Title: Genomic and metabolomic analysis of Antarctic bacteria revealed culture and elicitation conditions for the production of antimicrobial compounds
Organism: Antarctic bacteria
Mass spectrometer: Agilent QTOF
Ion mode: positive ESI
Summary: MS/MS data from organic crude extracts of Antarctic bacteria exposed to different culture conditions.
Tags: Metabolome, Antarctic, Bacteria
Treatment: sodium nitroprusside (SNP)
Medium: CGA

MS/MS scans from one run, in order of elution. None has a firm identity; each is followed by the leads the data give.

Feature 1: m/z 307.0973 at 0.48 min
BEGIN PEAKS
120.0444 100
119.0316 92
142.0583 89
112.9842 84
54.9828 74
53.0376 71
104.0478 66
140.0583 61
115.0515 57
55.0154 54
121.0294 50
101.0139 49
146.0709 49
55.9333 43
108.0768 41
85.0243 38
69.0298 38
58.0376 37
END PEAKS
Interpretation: Not annotated.

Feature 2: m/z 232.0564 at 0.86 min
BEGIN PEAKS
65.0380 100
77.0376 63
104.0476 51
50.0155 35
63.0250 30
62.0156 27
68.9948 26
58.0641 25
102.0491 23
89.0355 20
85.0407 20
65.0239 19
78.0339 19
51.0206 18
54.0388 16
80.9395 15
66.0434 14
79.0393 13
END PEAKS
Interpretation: Low-mass fragments fit 85.0407 C3H5N2O+, 78.0339 C5H4N+, 58.0641 C3H8N+.

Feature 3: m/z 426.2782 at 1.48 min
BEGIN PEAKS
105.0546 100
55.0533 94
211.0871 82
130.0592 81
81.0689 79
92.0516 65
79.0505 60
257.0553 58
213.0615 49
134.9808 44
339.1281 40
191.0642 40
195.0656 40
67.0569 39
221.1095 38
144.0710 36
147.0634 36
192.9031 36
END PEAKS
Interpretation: Low-mass fragments fit 55.0533 C4H7+.

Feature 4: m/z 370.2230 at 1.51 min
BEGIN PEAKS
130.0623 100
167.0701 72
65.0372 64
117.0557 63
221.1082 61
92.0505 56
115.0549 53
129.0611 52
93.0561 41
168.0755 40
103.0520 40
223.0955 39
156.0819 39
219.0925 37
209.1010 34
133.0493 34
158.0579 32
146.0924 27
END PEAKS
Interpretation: Tentative composition C19H32NO6+. This spectrum alone may not be enough to confirm it. Confidence 0.63.

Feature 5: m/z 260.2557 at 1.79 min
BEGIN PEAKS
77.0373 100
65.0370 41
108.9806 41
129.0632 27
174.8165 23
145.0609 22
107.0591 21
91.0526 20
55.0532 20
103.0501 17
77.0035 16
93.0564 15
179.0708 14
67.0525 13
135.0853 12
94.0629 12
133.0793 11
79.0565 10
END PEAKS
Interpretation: Tentative composition C15H34NO2+. A better scan would help confirm this. Much of the strong signal is not assigned to this ion.

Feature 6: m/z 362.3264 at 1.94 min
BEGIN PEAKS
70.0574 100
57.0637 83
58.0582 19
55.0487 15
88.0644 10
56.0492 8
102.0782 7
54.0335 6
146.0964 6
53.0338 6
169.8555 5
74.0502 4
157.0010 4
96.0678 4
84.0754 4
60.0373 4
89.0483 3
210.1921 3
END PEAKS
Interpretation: Tentative composition C20H44NO4+. A better scan would help confirm this. Much of the strong signal is not assigned to this ion.

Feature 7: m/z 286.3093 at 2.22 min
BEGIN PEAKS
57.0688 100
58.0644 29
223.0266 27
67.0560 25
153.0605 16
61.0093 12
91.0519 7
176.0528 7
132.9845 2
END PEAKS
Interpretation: Tentative composition C18H40NO+. Confidence 0.68.

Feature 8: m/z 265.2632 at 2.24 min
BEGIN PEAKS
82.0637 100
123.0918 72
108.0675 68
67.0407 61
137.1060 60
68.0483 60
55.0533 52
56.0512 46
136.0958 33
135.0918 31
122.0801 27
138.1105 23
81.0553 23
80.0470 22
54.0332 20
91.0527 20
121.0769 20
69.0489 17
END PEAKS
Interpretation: Low-mass fragments fit 123.0918 C7H11N2+, 55.0533 C4H7+, 54.0332 C3H4N+. Candidate ion formulas, none certain: C17H33N2+ 0.53.

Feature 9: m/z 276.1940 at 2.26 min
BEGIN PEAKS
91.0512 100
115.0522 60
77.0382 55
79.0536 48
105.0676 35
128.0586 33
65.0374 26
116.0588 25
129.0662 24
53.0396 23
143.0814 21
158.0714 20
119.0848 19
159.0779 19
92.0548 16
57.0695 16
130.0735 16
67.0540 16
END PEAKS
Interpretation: Composition C17H26NO2+; not identified further. Much of the strong signal is not assigned to this ion.

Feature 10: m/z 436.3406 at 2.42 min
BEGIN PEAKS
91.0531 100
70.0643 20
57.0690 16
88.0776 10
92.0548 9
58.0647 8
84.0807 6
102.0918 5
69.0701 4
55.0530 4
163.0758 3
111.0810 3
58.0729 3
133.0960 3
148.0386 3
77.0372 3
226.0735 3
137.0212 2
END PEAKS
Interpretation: Likely formula C26H45NO4 ([M+H]+, ion C26H46NO4+). Confidence 0.73.

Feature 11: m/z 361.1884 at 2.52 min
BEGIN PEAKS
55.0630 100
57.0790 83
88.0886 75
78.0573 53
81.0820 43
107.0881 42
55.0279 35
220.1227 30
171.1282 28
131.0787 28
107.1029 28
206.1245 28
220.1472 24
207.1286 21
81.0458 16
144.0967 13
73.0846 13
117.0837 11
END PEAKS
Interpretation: Tentative composition C21H26N2NaO2+. Another ion of the same compound would help confirm this. Much of the strong signal is not assigned to this ion.

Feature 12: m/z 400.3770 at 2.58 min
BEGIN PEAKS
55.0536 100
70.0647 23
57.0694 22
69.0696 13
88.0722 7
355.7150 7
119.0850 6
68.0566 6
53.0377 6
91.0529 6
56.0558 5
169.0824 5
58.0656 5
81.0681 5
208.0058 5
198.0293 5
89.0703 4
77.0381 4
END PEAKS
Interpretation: Tentative composition C24H50NO3+. A better scan would help confirm this. Confidence 0.83.

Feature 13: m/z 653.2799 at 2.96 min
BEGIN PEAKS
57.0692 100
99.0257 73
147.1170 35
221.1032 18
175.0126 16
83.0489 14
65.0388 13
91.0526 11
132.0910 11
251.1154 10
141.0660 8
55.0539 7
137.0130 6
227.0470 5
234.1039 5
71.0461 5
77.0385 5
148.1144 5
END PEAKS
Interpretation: Low-mass fragments fit 147.1170 C11H15+, 65.0388 C5H5+, 57.0692 C4H9+, 55.0539 C4H7+.

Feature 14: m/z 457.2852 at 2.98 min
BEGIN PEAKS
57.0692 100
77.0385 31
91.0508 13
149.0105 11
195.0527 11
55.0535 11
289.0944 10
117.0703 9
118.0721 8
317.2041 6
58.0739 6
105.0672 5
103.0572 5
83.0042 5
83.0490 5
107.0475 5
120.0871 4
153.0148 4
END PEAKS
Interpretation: Likely formula C28H41O3P ([M+H]+, ion C28H42O3P+). Likely class: Benzene and substituted derivatives. Confidence 0.87.
